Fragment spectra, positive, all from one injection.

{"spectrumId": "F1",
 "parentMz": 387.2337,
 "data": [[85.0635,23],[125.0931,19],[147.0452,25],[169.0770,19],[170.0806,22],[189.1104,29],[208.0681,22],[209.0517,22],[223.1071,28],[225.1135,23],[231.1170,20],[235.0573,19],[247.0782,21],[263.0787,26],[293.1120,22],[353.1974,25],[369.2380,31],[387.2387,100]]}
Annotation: Tentative composition C20H35O7+. This ion alone may not settle the call. Much of the strong signal is not assigned to this ion. tR 251 s.

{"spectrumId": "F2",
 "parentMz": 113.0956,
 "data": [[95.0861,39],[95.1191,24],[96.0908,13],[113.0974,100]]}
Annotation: Ion C7H13O+, likely [M+H]+ of C7H12O; structure open. Confidence 0.86. tR 114 s.
Possible structures for C7H12O [M+H]+ (probability): 2-methylcyclohexanone, CC1CCCCC1=O, p=0.37; 5-Methyl-5-hexen-2-one, C=C(C)CCC(C)=O, p=0.05; 1-methyl-7-oxabicyclo[2.2.1]heptane, CC12CCC(CC1)O2, p=0.04; not listed, p=0.54
Annotated peaks: 113.0974 precursor; 95.0861 C7H11+ (loss of H2O)

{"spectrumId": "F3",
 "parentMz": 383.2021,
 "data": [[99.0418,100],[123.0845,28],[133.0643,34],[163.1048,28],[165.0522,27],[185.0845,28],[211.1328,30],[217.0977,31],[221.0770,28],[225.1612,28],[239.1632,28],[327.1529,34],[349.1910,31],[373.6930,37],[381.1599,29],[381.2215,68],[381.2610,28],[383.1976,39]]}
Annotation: No annotation. tR 229 s.

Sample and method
Mass spectrometer: maXis
Study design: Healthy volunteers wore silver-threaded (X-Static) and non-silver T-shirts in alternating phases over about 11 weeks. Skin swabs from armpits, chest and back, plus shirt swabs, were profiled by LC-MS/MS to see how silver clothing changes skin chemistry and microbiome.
Run type: blank
Method: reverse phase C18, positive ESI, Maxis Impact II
Project: Lululemon clothes study
Repository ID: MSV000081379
